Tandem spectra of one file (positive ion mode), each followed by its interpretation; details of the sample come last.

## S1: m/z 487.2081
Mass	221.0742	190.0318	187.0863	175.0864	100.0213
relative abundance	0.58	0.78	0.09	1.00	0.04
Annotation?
Formula candidates: C26H35N2O3S2+ (100% of fragment height). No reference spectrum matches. tR 330 s.

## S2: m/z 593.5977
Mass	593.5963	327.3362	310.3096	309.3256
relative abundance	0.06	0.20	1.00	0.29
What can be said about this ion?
[M+H]+ of C38H76N2O2; probably CCCCCCCCCCCCCCCCCC(=O)NCCNC(=O)CCCCCCCCCCCCCCCCC or a near isomer. Confidence 0.75. tR 419 s.
Chance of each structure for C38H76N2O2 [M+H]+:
CCCCCCCCCCCCCCCCCC(=O)NCCNC(=O)CCCCCCCCCCCCCCCCC 0.75
something else 0.25
Annotated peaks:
309.3256 C20H41N2+
310.3096 C20H40NO+
327.3362 C20H43N2O+
593.5963 C38H77N2O2+ precursor

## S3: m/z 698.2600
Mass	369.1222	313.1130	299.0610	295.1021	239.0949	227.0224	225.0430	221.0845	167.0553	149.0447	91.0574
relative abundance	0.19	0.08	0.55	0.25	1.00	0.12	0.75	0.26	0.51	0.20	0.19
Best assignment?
Reads as siloxane background ion. Confidence 0.95. tR 404 s.

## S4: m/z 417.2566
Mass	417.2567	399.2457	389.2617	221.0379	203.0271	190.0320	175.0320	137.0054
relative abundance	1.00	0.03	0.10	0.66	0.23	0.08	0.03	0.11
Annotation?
C24H37N2O2S+; most likely C24H36N2O2S as [M+H]+. No structure assigned. Confidence 0.87. tR 364 s.
Annotated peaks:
137.0054 C7H5OS+
175.0320 C9H7N2S+
190.0320 C10H8NOS+
203.0271 C10H7N2OS+
389.2617 C23H37N2OS+ (CO lost)
399.2457 C24H35N2OS+ (H2O lost)
417.2567 C24H37N2O2S+ precursor

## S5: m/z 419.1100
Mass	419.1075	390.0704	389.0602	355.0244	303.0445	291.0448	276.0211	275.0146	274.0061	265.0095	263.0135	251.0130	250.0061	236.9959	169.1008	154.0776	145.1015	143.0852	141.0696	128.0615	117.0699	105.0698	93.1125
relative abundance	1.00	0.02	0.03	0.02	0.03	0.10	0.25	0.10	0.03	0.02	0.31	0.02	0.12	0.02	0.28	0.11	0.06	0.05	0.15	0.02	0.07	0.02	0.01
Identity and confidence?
Formula candidates: C19H19N2O9+ (95% of fragment height). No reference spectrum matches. tR 348 s.

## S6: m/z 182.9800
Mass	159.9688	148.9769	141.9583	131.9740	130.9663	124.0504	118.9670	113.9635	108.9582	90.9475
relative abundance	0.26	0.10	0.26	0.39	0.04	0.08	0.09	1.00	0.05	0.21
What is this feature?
Reads as inorganic or metal-containing ion. Confidence 0.80. tR 340 s.

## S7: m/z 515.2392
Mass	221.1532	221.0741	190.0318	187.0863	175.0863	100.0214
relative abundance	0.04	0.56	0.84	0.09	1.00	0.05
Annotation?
Formula candidates: C28H39N2O3S2+ (100% of fragment height). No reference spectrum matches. tR 337 s.

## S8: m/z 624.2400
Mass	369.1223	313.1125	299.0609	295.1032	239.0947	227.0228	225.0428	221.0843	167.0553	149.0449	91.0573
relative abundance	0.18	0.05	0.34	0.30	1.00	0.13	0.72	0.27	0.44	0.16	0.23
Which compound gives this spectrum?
Reads as siloxane background ion. Confidence 0.95. tR 396 s.

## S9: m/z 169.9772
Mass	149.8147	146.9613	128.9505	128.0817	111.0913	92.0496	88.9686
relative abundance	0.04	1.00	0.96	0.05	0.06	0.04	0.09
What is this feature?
Reads as inorganic or metal-containing ion. Confidence 0.80. tR 310 s.

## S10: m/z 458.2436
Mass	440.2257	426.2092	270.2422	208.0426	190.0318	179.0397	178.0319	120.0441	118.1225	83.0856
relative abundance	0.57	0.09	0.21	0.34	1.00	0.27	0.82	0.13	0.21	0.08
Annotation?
No formula scored well. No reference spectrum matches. tR 330 s.

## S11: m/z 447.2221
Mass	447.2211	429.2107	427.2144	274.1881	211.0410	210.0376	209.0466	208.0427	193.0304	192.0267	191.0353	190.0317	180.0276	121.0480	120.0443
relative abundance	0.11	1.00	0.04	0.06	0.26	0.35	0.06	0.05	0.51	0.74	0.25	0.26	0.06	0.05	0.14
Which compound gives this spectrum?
Precursor loses H2O to 429.2107. Formula candidates: C20H32N4NaO6+ (88% of fragment height). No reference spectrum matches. tR 324 s.

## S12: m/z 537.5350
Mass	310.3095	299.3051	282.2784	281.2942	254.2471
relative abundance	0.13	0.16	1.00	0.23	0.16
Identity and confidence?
[M+H]+ of C34H68N2O2; a weak lead is N-[2-(hexadecanoylamino)ethyl]hexadecanamide, CCCCCCCCCCCCCCCC(=O)NCCNC(=O)CCCCCCCCCCCCCCC or something close to it. Likely class: Fatty Acyls. Confidence 0.57. tR 422 s.
Chance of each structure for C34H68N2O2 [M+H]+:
N-[2-(hexadecanoylamino)ethyl]hexadecanamide, CCCCCCCCCCCCCCCC(=O)NCCNC(=O)CCCCCCCCCCCCCCC 0.57
CCCCCCCCCCCCCCCCCC(=O)NCCNC(=O)CCCCCCCCCCCCC (in silico) 0.04
something else 0.39
Annotated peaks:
254.2471 C16H32NO+
281.2942 C18H37N2+
282.2784 C18H36NO+
299.3051 C18H39N2O+
310.3095 C20H40NO+

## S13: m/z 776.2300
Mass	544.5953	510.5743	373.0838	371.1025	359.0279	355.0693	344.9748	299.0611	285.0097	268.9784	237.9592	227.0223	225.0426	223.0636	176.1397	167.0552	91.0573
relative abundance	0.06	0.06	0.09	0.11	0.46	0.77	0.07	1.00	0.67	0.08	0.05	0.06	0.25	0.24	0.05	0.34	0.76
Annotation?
Reads as siloxane background ion. Confidence 0.95. tR 375 s.

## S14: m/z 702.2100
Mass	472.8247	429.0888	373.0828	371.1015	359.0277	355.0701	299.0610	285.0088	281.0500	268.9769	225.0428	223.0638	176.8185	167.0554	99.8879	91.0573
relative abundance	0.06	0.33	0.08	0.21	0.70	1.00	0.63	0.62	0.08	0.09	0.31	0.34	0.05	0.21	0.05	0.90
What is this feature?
Reads as siloxane background ion. Confidence 0.95. tR 360 s.

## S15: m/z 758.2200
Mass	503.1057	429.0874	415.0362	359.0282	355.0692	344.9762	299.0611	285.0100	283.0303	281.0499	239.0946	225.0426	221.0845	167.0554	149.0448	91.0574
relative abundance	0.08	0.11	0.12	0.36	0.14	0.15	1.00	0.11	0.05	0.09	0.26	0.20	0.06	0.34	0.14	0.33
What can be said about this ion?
Reads as siloxane background ion. Confidence 0.95. tR 374 s.

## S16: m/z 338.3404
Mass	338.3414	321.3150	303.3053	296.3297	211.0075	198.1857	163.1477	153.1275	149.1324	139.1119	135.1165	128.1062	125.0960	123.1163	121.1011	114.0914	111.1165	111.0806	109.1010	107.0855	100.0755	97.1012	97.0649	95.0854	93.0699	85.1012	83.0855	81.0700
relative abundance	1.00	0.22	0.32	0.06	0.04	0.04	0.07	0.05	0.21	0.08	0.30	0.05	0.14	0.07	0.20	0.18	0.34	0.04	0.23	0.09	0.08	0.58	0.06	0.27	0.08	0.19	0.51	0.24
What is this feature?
C22H44NO+; most likely C22H43NO as [M+H]+. No structure assigned. Likely class: Fatty Acyls. Confidence 0.96. tR 338 s.
Annotated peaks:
81.0700 C6H9+
83.0855 C6H11+
85.1012 C6H13+
93.0699 C7H9+
95.0854 C7H11+
97.0649 C6H9O+
97.1012 C7H13+
100.0755 C5H10NO+
107.0855 C8H11+
109.1010 C8H13+
111.0806 C7H11O+
111.1165 C8H15+
114.0914 C6H12NO+
121.1011 C9H13+
123.1163 C9H15+
125.0960 C8H13O+
128.1062 C7H14NO+
135.1165 C10H15+
139.1119 C9H15O+
149.1324 C11H17+
153.1275 C10H17O+
163.1477 C12H19+
198.1857 C12H24NO+
296.3297 C20H42N+ (C2H2O lost)
303.3053 C22H39+ (H2O + NH3 lost)
321.3150 C22H41O+ (NH3 lost)
338.3414 C22H44NO+ precursor

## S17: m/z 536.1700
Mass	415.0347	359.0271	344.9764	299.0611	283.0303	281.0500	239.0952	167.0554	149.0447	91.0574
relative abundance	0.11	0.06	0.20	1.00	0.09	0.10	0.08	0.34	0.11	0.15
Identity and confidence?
Reads as siloxane background ion. Confidence 0.95. tR 402 s.

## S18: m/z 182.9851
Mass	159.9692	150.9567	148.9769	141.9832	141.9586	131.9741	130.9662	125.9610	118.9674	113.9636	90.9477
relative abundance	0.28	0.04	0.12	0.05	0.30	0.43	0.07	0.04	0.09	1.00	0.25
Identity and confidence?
Reads as inorganic or metal-containing ion. Confidence 0.80. tR 356 s.

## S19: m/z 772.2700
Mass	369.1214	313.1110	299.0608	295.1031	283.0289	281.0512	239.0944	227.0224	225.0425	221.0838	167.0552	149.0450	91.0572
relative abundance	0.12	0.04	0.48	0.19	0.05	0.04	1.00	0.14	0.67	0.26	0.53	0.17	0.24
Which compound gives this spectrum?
Reads as siloxane background ion. Confidence 0.95. tR 383 s.

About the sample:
Mass spectrometer: Q Exactive
Study design: Bioactivity-guided fractionation of a crude Pseudomonas extract. The extract was separated by solid-phase extraction steps and numbered fractions, which were analysed by LC-MS/MS.
Run type: blank
Project: Fractions Pseudomonas
